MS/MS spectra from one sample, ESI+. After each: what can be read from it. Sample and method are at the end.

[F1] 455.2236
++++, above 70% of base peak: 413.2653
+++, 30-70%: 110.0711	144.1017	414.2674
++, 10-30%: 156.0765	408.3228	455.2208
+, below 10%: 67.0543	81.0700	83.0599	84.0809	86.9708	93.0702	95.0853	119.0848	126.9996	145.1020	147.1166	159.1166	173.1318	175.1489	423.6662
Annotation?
By mass alone: 159.1166 C12H15+, 156.0765 C6H10N3O2+, 147.1166 C11H15+, 144.1017 C7H14NO2+, 110.0711 C5H8N3+. Often a marker: 110.0711 (histidine immonium); isomers are possible. RT 4.3 min.

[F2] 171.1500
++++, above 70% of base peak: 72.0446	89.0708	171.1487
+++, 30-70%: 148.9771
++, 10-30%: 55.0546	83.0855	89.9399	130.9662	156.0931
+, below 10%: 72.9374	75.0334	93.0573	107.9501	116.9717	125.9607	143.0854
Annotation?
By mass alone: 89.0708 C3H9N2O+, 83.0855 C6H11+, 72.0446 C3H6NO+, 55.0546 C4H7+. RT 4.7 min.

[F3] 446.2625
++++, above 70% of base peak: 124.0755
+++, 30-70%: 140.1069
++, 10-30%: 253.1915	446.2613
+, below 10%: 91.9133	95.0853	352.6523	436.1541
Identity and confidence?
By mass alone: 140.1069 C8H14NO+, 124.0755 C7H10NO+, 95.0853 C7H11+. Formula candidates: C20H42NNaO6P+ (76% of fragment height). RT 4.7 min.

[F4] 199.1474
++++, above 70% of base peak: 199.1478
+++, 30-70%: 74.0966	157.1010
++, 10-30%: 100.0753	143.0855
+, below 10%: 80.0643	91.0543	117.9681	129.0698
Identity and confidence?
Ion formula probably C15H19+. RT 4.3 min.
Annotated peaks: 199.1478 C15H19+ (precursor); 157.1010 C12H13+; 143.0855 C11H11+; 129.0698 C10H9+; 91.0543 C7H7+

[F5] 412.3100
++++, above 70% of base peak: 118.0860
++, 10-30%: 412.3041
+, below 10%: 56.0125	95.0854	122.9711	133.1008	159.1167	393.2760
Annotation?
By mass alone: 159.1167 C12H15+, 133.1008 C10H13+, 118.0860 C5H12NO2+, 95.0854 C7H11+. RT 4.7 min.

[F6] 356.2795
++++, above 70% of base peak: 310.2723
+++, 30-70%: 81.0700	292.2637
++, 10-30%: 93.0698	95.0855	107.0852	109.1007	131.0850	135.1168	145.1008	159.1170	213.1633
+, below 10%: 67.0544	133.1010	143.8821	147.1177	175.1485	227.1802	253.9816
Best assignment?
C20H38NO4+; most likely C20H37NO4 as [M+H]+. No structure assigned. A better scan would help confirm this. RT 4.8 min.
Annotated peaks: 310.2723 C19H36NO2+; 292.2637 C19H34NO+; 175.1485 C13H19+; 159.1170 C12H15+; 145.1008 C11H13+; 135.1168 C10H15+; 133.1010 C10H13+; 131.0850 C10H11+; 109.1007 C8H13+; 107.0852 C8H11+; 95.0855 C7H11+; 93.0698 C7H9+; 81.0700 C6H9+; 67.0544 C5H7+
Ranked candidates for C20H37NO4 [M+H]+: NC(CCCCCCCCC=CCCCCCCCC(=O)O)C(=O)O (in silico) (0.12); 18-(carboxymethylamino)octadec-9-enoic acid, O=C(O)CCCCCCCC=CCCCCCCCCNCC(=O)O (0.09); not listed (0.79)

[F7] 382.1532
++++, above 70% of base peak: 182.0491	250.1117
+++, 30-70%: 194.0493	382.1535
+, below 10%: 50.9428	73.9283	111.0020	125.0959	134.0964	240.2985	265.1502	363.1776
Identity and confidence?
[M+H]+ of C16H23N5O4S, probably CSc1nc(NCC=C(C)C)c2ncn(C3OC(CO)C(O)C3O)c2n1. Likely class: Purine nucleosides. RT 4.3 min.
Annotated peaks: 382.1535 C16H24N5O4S+ (precursor); 250.1117 C11H16N5S+; 194.0493 C7H8N5S+; 182.0491 C6H8N5S+; 125.0959 C8H13O+
Ranked candidates for C16H23N5O4S [M+H]+: CSc1nc(NCC=C(C)C)c2ncn(C3OC(CO)C(O)C3O)c2n1 (0.76); not listed (0.24)

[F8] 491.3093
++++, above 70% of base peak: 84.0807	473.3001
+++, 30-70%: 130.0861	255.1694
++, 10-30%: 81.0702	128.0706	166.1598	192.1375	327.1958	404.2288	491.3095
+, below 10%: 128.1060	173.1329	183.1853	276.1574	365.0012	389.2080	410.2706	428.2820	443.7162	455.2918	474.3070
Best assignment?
Ion formula probably C27H43N2O6+. RT 4.6 min.
Annotated peaks: 491.3095 C27H43N2O6+ (precursor); 473.3001 C27H41N2O5+; 404.2288 C22H32N2O5+•; 327.1958 C21H27O3+; 255.1694 C13H23N2O3+; 192.1375 C12H18NO+; 183.1853 C11H23N2+; 173.1329 C13H17+; 130.0861 C6H12NO2+; 128.1060 C7H14NO+; 128.0706 C6H10NO2+; 84.0807 C5H10N+; 81.0702 C6H9+

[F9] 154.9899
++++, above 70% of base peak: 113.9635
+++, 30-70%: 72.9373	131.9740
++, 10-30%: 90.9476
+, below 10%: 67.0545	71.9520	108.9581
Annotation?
Likely inorganic or metal-containing ion. RT 4.4 min.

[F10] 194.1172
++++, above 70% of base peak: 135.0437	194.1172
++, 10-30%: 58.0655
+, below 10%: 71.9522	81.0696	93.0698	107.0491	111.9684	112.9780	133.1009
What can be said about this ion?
Tentatively (4-carboxyphenyl)methyl-trimethylazanium, C[N+](C)(C)Cc1ccc(C(=O)O)cc1 or a related isomer (C11H16NO2, [M]+). RT 4.5 min.
Annotated peaks: 194.1172 C11H16NO2+ (precursor); 135.0437 C8H7O2+; 107.0491 C7H7O+; 58.0655 C3H8N+
Ranked candidates for C11H16NO2 [M]+: (4-carboxyphenyl)methyl-trimethylazanium, C[N+](C)(C)Cc1ccc(C(=O)O)cc1 (0.50); (3-carboxyphenyl)methyl-trimethylazanium, C[N+](C)(C)Cc1cccc(C(=O)O)c1 (0.06); not listed (0.44)

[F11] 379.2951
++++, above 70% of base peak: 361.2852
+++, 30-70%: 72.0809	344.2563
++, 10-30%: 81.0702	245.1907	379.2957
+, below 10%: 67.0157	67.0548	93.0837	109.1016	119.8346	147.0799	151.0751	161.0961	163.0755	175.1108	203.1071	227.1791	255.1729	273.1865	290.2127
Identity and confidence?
C22H39N2O3+; most likely C22H38N2O3 as [M+H]+. No structure assigned. RT 4.6 min.
Annotated peaks: 379.2957 C22H39N2O3+ (precursor); 361.2852 C22H37N2O2+; 203.1071 C13H15O2+; 175.1108 C12H15O+; 163.0755 C10H11O2+; 161.0961 C11H13O+; 151.0751 C9H11O2+; 147.0799 C10H11O+; 109.1016 C8H13+; 81.0702 C6H9+; 72.0809 C4H10N+; 67.0548 C5H7+

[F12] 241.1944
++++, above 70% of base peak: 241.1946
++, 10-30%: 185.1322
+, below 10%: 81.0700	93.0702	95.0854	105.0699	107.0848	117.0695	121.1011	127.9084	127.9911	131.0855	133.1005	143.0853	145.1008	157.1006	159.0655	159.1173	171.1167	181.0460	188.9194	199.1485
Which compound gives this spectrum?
Tentatively 19 norandrosterone, CC12CCC3C4CCC(O)CC4CCC3C1CCC2=O (C18H28O2, [M+H-2H2O]+). RT 4.5 min.
Annotated peaks: 241.1946 C18H25+ (precursor); 199.1485 C15H19+; 185.1322 C14H17+; 171.1167 C13H15+; 159.1173 C12H15+; 157.1006 C12H13+; 145.1008 C11H13+; 143.0853 C11H11+; 133.1005 C10H13+; 131.0855 C10H11+; 121.1011 C9H13+; 117.0695 C9H9+; 107.0848 C8H11+; 105.0699 C8H9+; 95.0854 C7H11+; 93.0702 C7H9+; 81.0700 C6H9+
Ranked candidates for C18H28O2 [M+H-2H2O]+: 19 norandrosterone, CC12CCC3C4CCC(O)CC4CCC3C1CCC2=O (0.57); not listed (0.43)

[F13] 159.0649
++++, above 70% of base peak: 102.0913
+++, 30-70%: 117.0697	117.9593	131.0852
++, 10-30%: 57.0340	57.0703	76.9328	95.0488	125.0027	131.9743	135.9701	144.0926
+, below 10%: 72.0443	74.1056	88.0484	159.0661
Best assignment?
Likely inorganic or metal-containing ion. A better scan would help confirm this. RT 4.7 min.

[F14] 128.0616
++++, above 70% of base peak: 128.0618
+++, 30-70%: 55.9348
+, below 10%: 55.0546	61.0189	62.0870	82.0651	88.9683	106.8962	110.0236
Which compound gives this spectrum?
Likely inorganic or metal-containing ion. A better scan would help confirm this. RT 4.3 min.

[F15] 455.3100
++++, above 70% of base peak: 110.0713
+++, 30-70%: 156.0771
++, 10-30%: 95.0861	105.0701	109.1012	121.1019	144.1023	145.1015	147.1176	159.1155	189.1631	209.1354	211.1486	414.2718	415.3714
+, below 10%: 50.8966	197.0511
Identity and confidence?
By mass alone: 145.1015 C11H13+, 144.1023 C7H14NO2+, 110.0713 C5H8N3+, 109.1012 C8H13+, 105.0701 C8H9+. Often a marker: 110.0713 (histidine immonium); isomers are possible. RT 4.3 min.

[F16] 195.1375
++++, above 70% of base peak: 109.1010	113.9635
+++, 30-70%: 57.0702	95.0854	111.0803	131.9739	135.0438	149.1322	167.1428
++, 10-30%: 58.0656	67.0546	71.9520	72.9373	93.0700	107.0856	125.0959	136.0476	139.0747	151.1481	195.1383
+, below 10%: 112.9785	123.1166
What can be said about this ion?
C12H19O2+; most likely C12H18O2 as [M+H]+. No structure assigned. RT 4.8 min.
Annotated peaks: 195.1383 C12H19O2+ (precursor); 167.1428 C11H19O+; 151.1481 C11H19+; 149.1322 C11H17+; 139.0747 C8H11O2+; 125.0959 C8H13O+; 123.1166 C9H15+; 111.0803 C7H11O+; 109.1010 C8H13+; 107.0856 C8H11+; 95.0854 C7H11+; 93.0700 C7H9+; 67.0546 C5H7+; 57.0702 C4H9+

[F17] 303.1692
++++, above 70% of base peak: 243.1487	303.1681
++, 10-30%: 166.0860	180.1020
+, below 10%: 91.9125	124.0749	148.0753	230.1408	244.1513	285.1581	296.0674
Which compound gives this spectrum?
Tentatively CCC1=C(C)C(=O)NC1=Cc1[nH]c(C)c(CCC(=O)O)c1C or a related isomer (C17H22N2O3, [M+H]+). Likely class: Tetrapyrroles and derivatives. RT 4.5 min.
Annotated peaks: 303.1681 C17H23N2O3+ (precursor); 243.1487 C15H19N2O+; 180.1020 C10H14NO2+; 166.0860 C9H12NO2+
Ranked candidates for C17H22N2O3 [M+H]+: CCC1=C(C)C(=O)NC1=Cc1[nH]c(C)c(CCC(=O)O)c1C (0.29); CCC1=C(CC)C(=Cc2[nH]cc(CCC(=O)O)c2C)NC1=O (0.05); CCC1=C(C)C(=O)NC1=Cc1cc(C)c(CCCC(=O)O)[nH]1 (0.04); not listed (0.62)

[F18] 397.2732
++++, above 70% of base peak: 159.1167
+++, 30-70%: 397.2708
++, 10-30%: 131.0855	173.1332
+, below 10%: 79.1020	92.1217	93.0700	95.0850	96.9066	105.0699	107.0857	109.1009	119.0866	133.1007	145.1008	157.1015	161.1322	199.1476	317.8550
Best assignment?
Ion formula probably C26H37O3+. RT 4.8 min.
Annotated peaks: 397.2708 C26H37O3+ (precursor); 199.1476 C15H19+; 161.1322 C12H17+; 159.1167 C12H15+; 157.1015 C12H13+; 145.1008 C11H13+; 133.1007 C10H13+; 131.0855 C10H11+; 109.1009 C8H13+; 107.0857 C8H11+; 105.0699 C8H9+; 95.0850 C7H11+; 93.0700 C7H9+

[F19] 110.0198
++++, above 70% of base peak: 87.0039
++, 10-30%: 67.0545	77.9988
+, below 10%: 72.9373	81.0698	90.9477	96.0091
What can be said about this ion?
No annotation. RT 4.7 min.

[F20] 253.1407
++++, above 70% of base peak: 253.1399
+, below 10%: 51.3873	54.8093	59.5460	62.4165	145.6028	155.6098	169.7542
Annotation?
Ion formula probably C12H22NaO4+. A better scan would help confirm this. RT 4.4 min.

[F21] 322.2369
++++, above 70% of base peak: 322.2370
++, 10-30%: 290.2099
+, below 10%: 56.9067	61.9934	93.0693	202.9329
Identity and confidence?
C19H32NO3+; most likely C19H31NO3 as [M+H]+. No structure assigned. RT 4.6 min.
Annotated peaks: 322.2370 C19H32NO3+ (precursor); 290.2099 C18H28NO2+; 93.0693 C7H9+
Ranked candidates for C19H31NO3 [M+H]+: 13-O-methylviriditin, CCCCC(C=C(C)C=CC=CC(=O)N1CCCC1CO)OC (0.12); methyl 12-(4-hydroxyanilino)dodecanoate, COC(=O)CCCCCCCCCCCNc1ccc(O)cc1 (0.09); not listed (0.79)

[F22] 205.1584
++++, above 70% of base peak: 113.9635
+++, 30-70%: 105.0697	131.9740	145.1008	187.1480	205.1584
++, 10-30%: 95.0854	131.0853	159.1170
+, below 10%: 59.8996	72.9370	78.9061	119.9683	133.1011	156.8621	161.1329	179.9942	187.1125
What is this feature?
Composition C14H21O+; not identified further. RT 4.7 min.
Annotated peaks: 205.1584 C14H21O+ (precursor); 187.1480 C14H19+; 161.1329 C12H17+; 159.1170 C12H15+; 145.1008 C11H13+; 133.1011 C10H13+; 131.0853 C10H11+; 105.0697 C8H9+; 95.0854 C7H11+
Ranked candidates for C14H20O [M+H]+: 2-Benzylidene-1-heptanol, CCCCCC(=Cc1ccccc1)CO (0.12); not listed (0.88)

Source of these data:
Source: Mus musculus
Mass spectrometer: Q Exactive
Sample: latitude and longitude as deposited: 42.06 N, 87.67 W; extract: methanol-water (1:1); treatment: BBS (control); method: C18 reverse phase, positive mode, Q Exactive; strain: C57BL/6N; sleep: sleep deprivation; time: pre sleep deprivation; material: stool
Study: ONR Primary - Stool
